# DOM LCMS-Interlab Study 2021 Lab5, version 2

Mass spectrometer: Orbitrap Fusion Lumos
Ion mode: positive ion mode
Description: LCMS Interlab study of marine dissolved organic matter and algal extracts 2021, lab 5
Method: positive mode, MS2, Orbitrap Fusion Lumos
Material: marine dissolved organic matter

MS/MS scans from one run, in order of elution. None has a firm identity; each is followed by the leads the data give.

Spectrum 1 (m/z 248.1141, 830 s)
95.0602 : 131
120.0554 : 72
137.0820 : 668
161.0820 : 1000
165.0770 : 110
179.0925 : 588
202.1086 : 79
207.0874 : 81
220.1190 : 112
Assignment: Best ion formula, uncertain: C11H14N5O2+. Estimated probability 0.61.
Annotated peaks: 95.0602 = C5H7N2+; 120.0554 = C6H6N3+; 137.0820 = C6H9N4+; 161.0820 = C8H9N4+ loss of C3H5NO2; 165.0770 = C7H9N4O+ loss of C4H5NO; 179.0925 = C8H11N4O+ loss of C3H3NO; 202.1086 = C10H12N5+ loss of CH2O2; 207.0874 = C9H11N4O2+ loss of C2H3N; 220.1190 = C10H14N5O+ loss of CO

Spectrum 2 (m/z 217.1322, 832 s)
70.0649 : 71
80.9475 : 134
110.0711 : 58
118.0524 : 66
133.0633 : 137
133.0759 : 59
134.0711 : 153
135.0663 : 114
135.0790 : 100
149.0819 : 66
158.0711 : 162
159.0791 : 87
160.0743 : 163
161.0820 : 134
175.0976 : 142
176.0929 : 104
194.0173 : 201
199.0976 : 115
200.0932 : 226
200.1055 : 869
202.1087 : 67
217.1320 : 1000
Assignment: Precursor loses NH3 to 200.1055. By mass alone: 161.0820 C8H9N4+, 158.0711 C9H8N3+, 149.0819 C7H9N4+, 133.0759 C8H9N2+, 70.0649 C4H8N+.

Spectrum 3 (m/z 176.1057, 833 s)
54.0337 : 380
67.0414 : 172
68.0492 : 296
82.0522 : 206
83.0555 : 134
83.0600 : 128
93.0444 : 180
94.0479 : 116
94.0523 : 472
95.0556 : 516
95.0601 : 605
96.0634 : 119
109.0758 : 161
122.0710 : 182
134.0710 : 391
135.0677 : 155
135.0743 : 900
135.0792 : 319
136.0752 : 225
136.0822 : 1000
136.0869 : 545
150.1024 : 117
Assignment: By mass alone: 136.0869 C7H10N3+, 134.0710 C7H8N3+, 122.0710 C6H8N3+, 109.0758 C6H9N2+, 68.0492 C4H6N+, 54.0337 C3H4N+.

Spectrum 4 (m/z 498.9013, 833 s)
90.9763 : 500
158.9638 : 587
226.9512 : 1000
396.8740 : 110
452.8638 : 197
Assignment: Reads as salt cluster ion (C7H3O10F6Na6+). Estimated probability 0.96.

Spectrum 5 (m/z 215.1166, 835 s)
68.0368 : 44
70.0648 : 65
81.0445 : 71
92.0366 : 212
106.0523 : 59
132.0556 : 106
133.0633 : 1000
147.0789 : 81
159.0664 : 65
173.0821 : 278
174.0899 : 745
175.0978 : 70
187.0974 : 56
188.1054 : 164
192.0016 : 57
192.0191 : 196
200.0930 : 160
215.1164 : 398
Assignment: Precursor loses HCN to 188.1054. By mass alone: 173.0821 C9H9N4+, 159.0664 C8H7N4+, 81.0445 C4H5N2+, 70.0648 C4H8N+.

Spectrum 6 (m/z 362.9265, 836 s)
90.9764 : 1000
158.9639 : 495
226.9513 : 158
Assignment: Reads as salt cluster ion (C5H5O10Na6+). Estimated probability 0.94.

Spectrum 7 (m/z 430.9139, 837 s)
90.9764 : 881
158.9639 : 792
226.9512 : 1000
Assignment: Likely inorganic or metal-containing ion. Estimated probability 0.80.

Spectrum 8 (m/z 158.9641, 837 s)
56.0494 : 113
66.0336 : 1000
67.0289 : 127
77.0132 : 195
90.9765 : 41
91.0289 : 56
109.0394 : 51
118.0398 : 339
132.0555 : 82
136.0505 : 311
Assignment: No confident match or formula.

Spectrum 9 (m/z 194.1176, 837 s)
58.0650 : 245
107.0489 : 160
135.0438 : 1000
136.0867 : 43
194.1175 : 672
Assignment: C11H16NO2+; most likely C11H15NO2 as [M+H]+. No structure assigned. This scan alone may not settle the call. Estimated probability 0.77.
Annotated peaks: 58.0650 = C3H8N+; 107.0489 = C7H7O+ loss of C4H9NO; 135.0438 = C8H7O2+ loss of C3H9N; 194.1175 = precursor

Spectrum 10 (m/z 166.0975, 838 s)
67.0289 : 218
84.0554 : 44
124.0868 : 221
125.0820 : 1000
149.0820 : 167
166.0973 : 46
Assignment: Best ion formula, uncertain: C8H12N3O+. This spectrum alone may not be enough to confirm it.

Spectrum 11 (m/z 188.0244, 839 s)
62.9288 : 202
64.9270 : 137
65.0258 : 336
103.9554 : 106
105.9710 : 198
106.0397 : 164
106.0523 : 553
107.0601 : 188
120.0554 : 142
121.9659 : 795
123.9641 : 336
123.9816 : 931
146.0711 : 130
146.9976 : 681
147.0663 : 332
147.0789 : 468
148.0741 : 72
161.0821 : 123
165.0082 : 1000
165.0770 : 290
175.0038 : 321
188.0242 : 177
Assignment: Likely inorganic or metal-containing ion. This scan alone may not settle the call. Estimated probability 0.78.

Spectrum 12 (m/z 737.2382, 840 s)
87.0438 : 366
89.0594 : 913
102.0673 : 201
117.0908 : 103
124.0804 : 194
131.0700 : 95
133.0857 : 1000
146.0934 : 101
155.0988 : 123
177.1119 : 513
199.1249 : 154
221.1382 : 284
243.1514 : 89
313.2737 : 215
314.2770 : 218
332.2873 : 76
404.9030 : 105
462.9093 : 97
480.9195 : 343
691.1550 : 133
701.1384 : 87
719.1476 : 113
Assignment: By mass alone: 133.0857 C6H13O3+, 131.0700 C6H11O3+, 117.0908 C6H13O2+, 89.0594 C4H9O2+, 87.0438 C4H7O2+.

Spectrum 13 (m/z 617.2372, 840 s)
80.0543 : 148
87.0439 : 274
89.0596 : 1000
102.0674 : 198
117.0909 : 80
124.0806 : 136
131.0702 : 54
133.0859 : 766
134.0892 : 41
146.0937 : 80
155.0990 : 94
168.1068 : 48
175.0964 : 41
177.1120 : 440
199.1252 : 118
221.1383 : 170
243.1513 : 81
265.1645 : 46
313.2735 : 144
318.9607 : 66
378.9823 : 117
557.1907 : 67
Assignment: By mass alone: 133.0859 C6H13O3+, 131.0702 C6H11O3+, 117.0909 C6H13O2+, 89.0596 C4H9O2+, 87.0439 C4H7O2+.

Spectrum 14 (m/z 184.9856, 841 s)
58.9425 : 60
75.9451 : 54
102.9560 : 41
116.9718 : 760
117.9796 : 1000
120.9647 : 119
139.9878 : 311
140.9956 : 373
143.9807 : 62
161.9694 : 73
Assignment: Likely inorganic or metal-containing ion. Estimated probability 0.80.

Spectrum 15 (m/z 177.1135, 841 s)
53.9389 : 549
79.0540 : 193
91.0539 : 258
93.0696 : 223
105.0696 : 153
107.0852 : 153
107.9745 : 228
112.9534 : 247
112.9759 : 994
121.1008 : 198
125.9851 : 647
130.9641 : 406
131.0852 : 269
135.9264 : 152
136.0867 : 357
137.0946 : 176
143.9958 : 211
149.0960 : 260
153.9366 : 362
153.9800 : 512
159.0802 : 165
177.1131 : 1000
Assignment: Best ion formula, uncertain: C9H13N4+. This scan alone may not settle the call.

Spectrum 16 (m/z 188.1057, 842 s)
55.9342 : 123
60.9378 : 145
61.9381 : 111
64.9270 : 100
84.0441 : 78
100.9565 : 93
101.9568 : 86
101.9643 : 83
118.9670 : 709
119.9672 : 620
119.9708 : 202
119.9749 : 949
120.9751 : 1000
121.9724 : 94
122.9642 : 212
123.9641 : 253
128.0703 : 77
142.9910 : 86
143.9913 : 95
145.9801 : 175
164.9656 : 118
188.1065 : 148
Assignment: By mass alone: 84.0441 C4H6NO+.

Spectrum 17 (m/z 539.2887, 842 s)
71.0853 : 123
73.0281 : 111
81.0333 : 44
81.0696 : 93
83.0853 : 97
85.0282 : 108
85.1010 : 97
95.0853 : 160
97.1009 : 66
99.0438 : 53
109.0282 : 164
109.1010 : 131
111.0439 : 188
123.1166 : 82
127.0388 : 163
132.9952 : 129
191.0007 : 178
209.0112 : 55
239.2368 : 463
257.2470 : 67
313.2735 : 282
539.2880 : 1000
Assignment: Best ion formula, uncertain: C25H47O10S+. Estimated probability 0.51.
Annotated peaks: 71.0853 = C5H11+; 73.0281 = C3H5O2+; 81.0333 = C5H5O+; 81.0696 = C6H9+; 83.0853 = C6H11+; 85.0282 = C4H5O2+; 85.1010 = C6H13+; 95.0853 = C7H11+; 97.1009 = C7H13+; 99.0438 = C5H7O2+; 109.0282 = C6H5O2+; 109.1010 = C8H13+; 111.0439 = C6H7O2+; 123.1166 = C9H15+; 127.0388 = C6H7O3+; 132.9952 = C4H5O3S+; 191.0007 = C6H7O5S+; 209.0112 = C6H9O6S+; 239.2368 = C16H31O+; 257.2470 = C16H33O2+; 313.2735 = C19H37O3+; 539.2880 = precursor

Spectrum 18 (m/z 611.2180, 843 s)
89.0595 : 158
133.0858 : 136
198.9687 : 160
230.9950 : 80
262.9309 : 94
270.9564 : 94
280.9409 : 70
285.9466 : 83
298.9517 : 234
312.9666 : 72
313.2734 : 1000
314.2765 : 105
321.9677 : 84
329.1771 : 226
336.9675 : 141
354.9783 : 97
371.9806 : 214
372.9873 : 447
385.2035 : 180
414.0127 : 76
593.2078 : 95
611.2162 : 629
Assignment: By mass alone: 133.0858 C6H13O3+, 89.0595 C4H9O2+.

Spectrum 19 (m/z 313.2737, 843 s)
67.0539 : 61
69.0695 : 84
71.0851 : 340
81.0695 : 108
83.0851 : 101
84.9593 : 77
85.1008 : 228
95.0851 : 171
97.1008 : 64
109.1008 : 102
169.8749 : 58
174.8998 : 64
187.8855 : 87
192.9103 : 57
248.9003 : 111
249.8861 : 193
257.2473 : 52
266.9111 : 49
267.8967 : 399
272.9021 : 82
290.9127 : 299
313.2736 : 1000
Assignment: Best ion formula, uncertain: C19H37O3+.

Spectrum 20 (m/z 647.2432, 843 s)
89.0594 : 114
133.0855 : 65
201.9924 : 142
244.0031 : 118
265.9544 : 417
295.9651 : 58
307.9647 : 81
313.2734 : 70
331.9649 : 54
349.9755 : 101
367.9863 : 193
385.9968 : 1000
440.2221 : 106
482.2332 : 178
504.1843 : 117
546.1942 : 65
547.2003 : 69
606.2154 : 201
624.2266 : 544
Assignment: By mass alone: 133.0855 C6H13O3+, 89.0594 C4H9O2+.

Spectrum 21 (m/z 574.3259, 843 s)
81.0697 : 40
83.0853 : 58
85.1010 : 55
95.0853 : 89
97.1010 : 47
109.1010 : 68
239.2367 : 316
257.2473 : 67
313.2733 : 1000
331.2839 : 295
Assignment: A weak lead: SQMG 16:0, C25H48O11S, [M+NH4]+. Estimated probability 0.59.
Annotated peaks: 81.0697 = C6H9+; 83.0853 = C6H11+; 85.1010 = C6H13+; 95.0853 = C7H11+; 97.1010 = C7H13+; 109.1010 = C8H13+; 239.2367 = C16H31O+; 257.2473 = C16H33O2+; 313.2733 = C19H37O3+; 331.2839 = C19H39O4+

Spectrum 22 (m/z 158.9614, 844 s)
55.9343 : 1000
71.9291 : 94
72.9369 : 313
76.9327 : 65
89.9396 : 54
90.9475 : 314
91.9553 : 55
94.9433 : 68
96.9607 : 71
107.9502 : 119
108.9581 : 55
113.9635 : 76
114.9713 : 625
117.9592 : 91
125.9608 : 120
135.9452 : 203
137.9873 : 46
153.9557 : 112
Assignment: Likely inorganic or metal-containing ion. Estimated probability 0.80.
